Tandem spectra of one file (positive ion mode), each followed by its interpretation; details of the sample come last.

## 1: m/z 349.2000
81.070	10	C6H9+
91.054	8	C7H7+
93.070	13	C7H9+
95.086	8	C7H11+
97.065	11	C6H9O+
107.086	10	C8H11+
109.065	14	C7H9O+
119.086	7	C9H11+
121.101	15
123.081	22
131.085	8	C10H11+
133.102	8
135.081	8	C9H11O+
137.096	8
149.096	10	C10H13O+
313.180	11	C20H25O3+
331.190	16	C20H27O4+
349.199	100	C20H29O5+ (precursor)
Interpretation: Ion formula probably C20H29O5+. A better scan would help confirm this. Estimated probability 0.84. Retention 434 s.

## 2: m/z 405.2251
83.049	3	C5H7O+
95.086	3	C7H11+
97.065	6	C6H9O+
99.044	3	C5H7O2+
99.081	3	C6H11O+
101.060	6	C5H9O2+
109.065	4	C7H9O+
109.101	8	C8H13+
115.075	3	C6H11O2+
121.101	4
123.080	8
137.096	4
139.076	2	C8H11O2+
155.107	4	C9H15O2+
169.086	3	C9H13O3+
175.016	15
231.079	13
405.227	100	C21H34NaO6+ (precursor)
Interpretation: Likely formula C21H34O6 ([M+Na]+, ion C21H34NaO6+). Another ion of the same compound would help confirm this. Estimated probability 0.72. Retention 436 s.

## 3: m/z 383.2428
95.086	19	C7H11+
97.065	33	C6H9O+
101.060	22	C5H9O2+
107.086	16	C8H11+
109.065	29	C7H9O+
109.101	20	C8H13+
111.081	19	C7H11O+
119.086	16	C9H11+
121.101	53
123.081	100
137.096	26
139.075	23	C8H11O2+
139.112	20	C9H15O+
141.091	17	C8H13O2+
169.086	46	C9H13O3+
179.106	18	C11H15O2+
295.152	17
383.242	48	C21H35O6+ (precursor)
Interpretation: Likely formula C21H34O6 ([M+H]+, ion C21H35O6+). Estimated probability 0.83. Retention 440 s.

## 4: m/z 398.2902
81.070	18	C6H9+
93.070	21	C7H9+
95.086	28	C7H11+
97.065	25	C6H9O+
107.086	29	C8H11+
109.065	32	C7H9O+
119.086	21	C9H11+
121.101	35
123.081	100
124.084	27
133.101	19
135.080	27	C9H11O+
137.096	20
145.101	22	C11H13+
149.096	20	C10H13O+
179.106	19	C11H15O2+
183.102	24	C10H15O3+
271.170	29
Interpretation: Likely formula C22H36O5 ([M+NH4]+, ion C22H40NO5+). Estimated probability 0.88. Retention 447 s.

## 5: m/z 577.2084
95.086	18	C7H11+
97.065	46	C6H9O+
101.060	20	C5H9O2+
109.101	16	C8H13+
115.075	26	C6H11O2+
121.101	30
123.080	75
137.096	17
139.075	27	C8H11O2+
155.107	31	C9H15O2+
253.098	40	C15H13N2O2+
265.097	100	C16H13N2O2+
279.077	26	C16H11N2O3+
382.120	17	C23H16N3O3+
396.135	19	C24H18N3O3+
398.151	64	C24H20N3O3+
517.188	31	C31H25N4O4+
559.195	60
Interpretation: Ion formula probably C33H29N4O6+. Estimated probability 0.58. Retention 450 s.

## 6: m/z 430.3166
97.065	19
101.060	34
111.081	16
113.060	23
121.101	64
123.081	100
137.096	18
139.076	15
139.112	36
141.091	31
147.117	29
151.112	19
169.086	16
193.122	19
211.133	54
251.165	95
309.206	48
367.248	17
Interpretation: Candidate ion formulas, none certain: C23H44NO6+ (score 0.52, explains 85%). Assuming C23H44NO6+: main product ions: 367.248 C21H35O5+, 211.133 C12H19O3+, 193.122 C12H17O2+, 169.086 C9H13O3+, 151.112 C10H15O+, 147.117 C11H15+, 141.091 C8H13O2+, 139.112 C9H15O+, 139.076 C8H11O2+, 113.060 C6H9O2+, 111.081 C7H11O+, 101.060 C5H9O2+, 97.065 C6H9O+. Retention 451 s.

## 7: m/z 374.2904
95.086	27	C7H11+
97.065	39	C6H9O+
101.060	28	C5H9O2+
109.065	25	C7H9O+
109.101	38	C8H13+
111.081	24	C7H11O+
113.060	25	C6H9O2+
115.076	23	C6H11O2+
121.101	43
123.081	70
125.096	24	C8H13O+
137.096	57
139.075	100	C8H11O2+
139.112	21	C9H15O+
149.133	23	C11H17+
197.117	57	C11H17O3+
293.212	27	C18H29O3+
311.221	25	C18H31O4+
Interpretation: Ion formula probably C20H40NO5+. Estimated probability 0.63. Retention 451 s.

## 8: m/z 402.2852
93.070	13	C7H9+
95.086	16	C7H11+
97.065	23	C6H9O+
99.044	11	C5H7O2+
107.086	12	C8H11+
109.101	18	C8H13+
111.081	27	C7H11O+
121.101	43
123.081	100
137.096	16
139.076	12	C8H11O2+
139.112	14	C9H15O+
141.091	11	C8H13O2+
153.091	10	C9H13O2+
183.102	36	C10H15O3+
281.175	49
339.217	31	C19H31O5+
372.223	18
Interpretation: Ion formula probably C21H40NO6+. The call may need more than this one scan. Estimated probability 0.57. Retention 452 s.

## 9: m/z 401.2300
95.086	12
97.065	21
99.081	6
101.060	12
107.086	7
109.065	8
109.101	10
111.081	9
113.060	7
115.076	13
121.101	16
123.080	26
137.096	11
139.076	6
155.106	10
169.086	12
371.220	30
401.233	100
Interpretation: Precursor loses CH2O to 371.220. Small ions: 169.086 C9H13O3+, 155.106 C9H15O2+, 139.076 C8H11O2+, 115.076 C6H11O2+, 113.060 C6H9O2+, 111.081 C7H11O+, 109.101 C8H13+, 109.065 C7H9O+, 107.086 C8H11+, 101.060 C5H9O2+, 99.081 C6H11O+, 97.065 C6H9O+, 95.086 C7H11+. Candidate ion formulas, none certain: C22H32F3O3+ (score 0.24, explains 100%); C22H34NaO5+ (score 0.10, explains 100%). Retention 455 s.

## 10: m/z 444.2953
95.086	22	C7H11+
97.065	42	C6H9O+
99.044	21	C5H7O2+
101.060	21	C5H9O2+
107.086	14	C8H11+
109.065	19	C7H9O+
109.101	22	C8H13+
111.080	19	C7H11O+
113.060	17	C6H9O2+
115.075	21	C6H11O2+
121.101	25
123.080	100
137.096	32
139.075	33	C8H11O2+
141.091	19	C8H13O2+
153.091	17	C9H13O2+
169.086	27	C9H13O3+
197.117	21	C11H17O3+
Interpretation: Likely formula C23H38O7 ([M+NH4]+, ion C23H42NO7+). Estimated probability 0.79. Retention 464 s.

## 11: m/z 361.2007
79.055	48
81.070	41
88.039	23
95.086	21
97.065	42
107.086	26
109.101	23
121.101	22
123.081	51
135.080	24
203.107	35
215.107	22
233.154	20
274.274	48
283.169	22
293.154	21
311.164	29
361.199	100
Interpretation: Small ions: 135.080 C9H11O+, 109.101 C8H13+, 107.086 C8H11+, 97.065 C6H9O+, 95.086 C7H11+, 88.039 C3H6NO2+, 81.070 C6H9+, 79.055 C6H7+. Retention 473 s.

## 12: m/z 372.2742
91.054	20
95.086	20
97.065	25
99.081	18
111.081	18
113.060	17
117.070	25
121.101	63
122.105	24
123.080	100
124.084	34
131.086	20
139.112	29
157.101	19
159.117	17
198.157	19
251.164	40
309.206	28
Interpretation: Small ions: 159.117 C12H15+, 157.101 C12H13+, 139.112 C9H15O+, 131.086 C10H11+, 117.070 C9H9+, 113.060 C6H9O2+, 111.081 C7H11O+, 99.081 C6H11O+, 97.065 C6H9O+, 95.086 C7H11+, 91.054 C7H7+. Possible markers: 91.054 (benzyl or tropylium). Candidate ion formulas, none certain: C20H38NO5+ (score 0.45, explains 79%). Retention 476 s.

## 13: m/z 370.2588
79.054	16	C6H7+
81.070	27	C6H9+
91.054	22	C7H7+
93.070	34	C7H9+
95.086	26	C7H11+
97.065	18	C6H9O+
101.060	17	C5H9O2+
105.070	19	C8H9+
111.081	26	C7H11O+
119.086	20	C9H11+
121.101	65
123.081	100
131.086	17	C10H11+
139.075	31	C8H11O2+
139.112	34	C9H15O+
140.079	21
197.154	38	C12H21O2+
300.204	20
Interpretation: Ion formula probably C20H36NO5+. Estimated probability 0.89. Retention 477 s.

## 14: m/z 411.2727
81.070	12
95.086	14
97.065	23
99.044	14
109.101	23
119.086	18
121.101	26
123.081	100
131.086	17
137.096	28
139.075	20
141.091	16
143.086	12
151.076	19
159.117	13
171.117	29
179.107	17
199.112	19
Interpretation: Small ions: 171.117 C13H15+, 159.117 C12H15+, 151.076 C9H11O2+, 143.086 C11H11+, 141.091 C8H13O2+, 139.075 C8H11O2+, 131.086 C10H11+, 119.086 C9H11+, 109.101 C8H13+, 99.044 C5H7O2+, 97.065 C6H9O+, 95.086 C7H11+, 81.070 C6H9+. Candidate ion formulas, none certain: C21H40NaO6+ (score 0.15, explains 100%). Retention 478 s.

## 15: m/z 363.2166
79.055	21	C6H7+
81.070	55	C6H9+
93.070	18	C7H9+
95.049	13	C6H7O+
95.086	16	C7H11+
101.060	24	C5H9O2+
105.070	13	C8H9+
107.086	17	C8H11+
109.065	51	C7H9O+
109.101	16	C8H13+
119.086	14	C9H11+
121.101	15
123.081	25
131.086	14	C10H11+
149.024	17	C8H5O3+
149.097	12	C10H13O+
345.206	22	C21H29O4+
363.215	100	C21H31O5+ (precursor)
Interpretation: Likely formula C21H30O5 ([M+H]+, ion C21H31O5+). Estimated probability 0.71. Retention 482 s.

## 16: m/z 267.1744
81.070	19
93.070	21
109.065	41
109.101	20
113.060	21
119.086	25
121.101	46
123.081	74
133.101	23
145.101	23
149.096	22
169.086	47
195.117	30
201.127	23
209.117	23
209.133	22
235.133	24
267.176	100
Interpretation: Small ions: 149.096 C10H13O+, 145.101 C11H13+, 119.086 C9H11+, 109.101 C8H13+, 109.065 C7H9O+, 93.070 C7H9+, 81.070 C6H9+. Retention 487 s.

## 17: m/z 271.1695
95.086	3	C7H11+
105.070	3
109.029	3
109.101	5	C8H13+
115.075	2
119.086	3	C9H11+
121.101	5
123.080	3
145.101	6	C11H13+
159.117	4	C12H15+
161.060	29	C10H9O2+
173.096	19	C12H13O+
187.112	23	C13H15O+
211.148	3
215.107	70	C14H15O2+
229.159	6	C16H21O+
230.248	73
271.170	100	C18H23O2+ (precursor)
Interpretation: Composition C18H23O2+; not identified further. Estimated probability 1.00. Retention 489 s.

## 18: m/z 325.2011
79.054	15	C6H7+
93.070	16	C7H9+
95.086	58	C7H11+
97.065	92	C6H9O+
99.044	25	C5H7O2+
99.081	23	C6H11O+
101.060	15	C5H9O2+
107.086	18	C8H11+
109.065	33	C7H9O+
109.101	34	C8H13+
111.081	20	C7H11O+
113.060	39	C6H9O2+
119.086	20	C9H11+
121.101	42
123.081	100
127.076	32	C7H11O2+
137.096	34
169.086	27	C9H13O3+
Interpretation: Ion formula probably C18H29O5+. Estimated probability 0.76. Retention 490 s.

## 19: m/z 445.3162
95.086	19	C7H11+
97.065	38	C6H9O+
99.044	10	C5H7O2+
99.081	12	C6H11O+
101.060	27	C5H9O2+
109.101	22	C8H13+
115.075	54	C6H11O2+
121.101	33
123.080	100
137.096	16
139.075	14	C8H11O2+
139.112	17	C9H15O+
141.091	12	C8H13O2+
155.107	24	C9H15O2+
179.107	8	C11H15O2+
181.122	13	C11H17O2+
197.117	10	C11H17O3+
213.148	7
Interpretation: Ion formula probably C24H45O7+. Estimated probability 0.82. Retention 492 s.

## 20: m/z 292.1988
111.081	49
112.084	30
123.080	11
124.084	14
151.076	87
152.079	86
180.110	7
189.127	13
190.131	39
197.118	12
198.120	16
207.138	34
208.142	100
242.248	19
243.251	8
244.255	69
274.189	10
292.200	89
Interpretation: Ion formula probably C18H27O3+. What was isolated is the M+1 isotope of that ion. Retention 499 s.

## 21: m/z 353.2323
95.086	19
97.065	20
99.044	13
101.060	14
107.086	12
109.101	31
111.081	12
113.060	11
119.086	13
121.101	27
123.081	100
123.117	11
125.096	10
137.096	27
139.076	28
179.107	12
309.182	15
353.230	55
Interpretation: Candidate ion formulas, none certain: C20H33O5+ (score 0.89, explains 95%). Assuming C20H33O5+: fragment formulas: 179.107 C11H15O2+, 139.076 C8H11O2+, 125.096 C8H13O+, 123.117 C9H15+, 119.086 C9H11+, 113.060 C6H9O2+, 111.081 C7H11O+, 109.101 C8H13+, 107.086 C8H11+, 101.060 C5H9O2+, 99.044 C5H7O2+, 97.065 C6H9O+, 95.086 C7H11+. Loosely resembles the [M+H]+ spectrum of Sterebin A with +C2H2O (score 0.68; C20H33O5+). Retention 500 s.

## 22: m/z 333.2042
81.070	12	C6H9+
91.054	9	C7H7+
93.070	12	C7H9+
95.086	12	C7H11+
107.086	10	C8H11+
109.065	11	C7H9O+
109.101	17	C8H13+
119.086	22	C9H11+
121.101	14
123.081	19
131.086	10	C10H11+
133.101	11
145.101	9	C11H13+
147.081	10	C10H11O+
149.097	10	C10H13O+
151.112	11	C10H15O+
315.195	14
333.205	100	C18H30NaO4+ (precursor)
Interpretation: Ion formula probably C18H30NaO4+. The call may need more than this one scan. Estimated probability 0.60. Retention 502 s.

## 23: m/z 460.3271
89.060	100
95.086	31	C7H11+
97.065	61	C6H9O+
109.101	41	C8H13+
111.081	30	C7H11O+
111.117	38	C8H15+
113.060	32	C6H9O2+
121.065	74	C8H9O+
121.101	42
123.080	84
129.127	29	C8H17O+
133.086	86
137.096	29
165.091	44	C10H13O2+
175.112	48	C12H15O+
275.201	39
315.180	55	C16H27O6+
425.292	27
Interpretation: Ion formula probably C24H46NO7+. The call may need more than this one scan. Estimated probability 0.69. Retention 503 s.

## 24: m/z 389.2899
95.086	9	C7H11+
97.065	12	C6H9O+
97.101	8	C7H13+
99.081	14	C6H11O+
101.060	36	C5H9O2+
109.101	10	C8H13+
115.075	15	C6H11O2+
121.101	52
123.081	100
125.097	8	C8H13O+
139.112	39	C9H15O+
141.091	17	C8H13O2+
155.107	10	C9H15O2+
157.123	10	C9H17O2+
181.123	19	C11H17O2+
197.154	9	C12H21O2+
215.164	13	C12H23O3+
357.206	9
Interpretation: Ion formula probably C21H41O6+. Another ion of the same compound would help confirm this. Estimated probability 0.77. Retention 507 s.

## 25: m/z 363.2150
81.070	9	C6H9+
93.070	9	C7H9+
107.086	10	C8H11+
109.065	12	C7H9O+
109.101	9	C8H13+
119.085	8	C9H11+
121.101	12
123.081	16
149.023	11	C8H5O3+
149.096	8	C10H13O+
151.076	10	C9H11O2+
191.107	23	C12H15O2+
207.138	9	C13H19O2+
237.112	8	C13H17O4+
261.149	13	C16H21O3+
303.159	14
345.206	17
363.215	100	C19H32NaO5+ (precursor)
Interpretation: Likely formula C19H32O5 ([M+Na]+, ion C19H32NaO5+). Another ion of the same compound would help confirm this. Estimated probability 0.82. Retention 510 s.

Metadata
Sample origin: Pseudo-nitzschia cuspidata
Mass spectrometer: Q Exactive
Study design: Cultures of the diatom Pseudo-nitzschia cuspidata treated with jasmonic acid were analysed by LC-MS on a Q Exactive, alongside domoic acid and related standards, blanks and QC runs.
Method: Q Exactive
Treatment: jasmonic acid
Dataset: 220420 PcuspJA EnvMetabOrbi
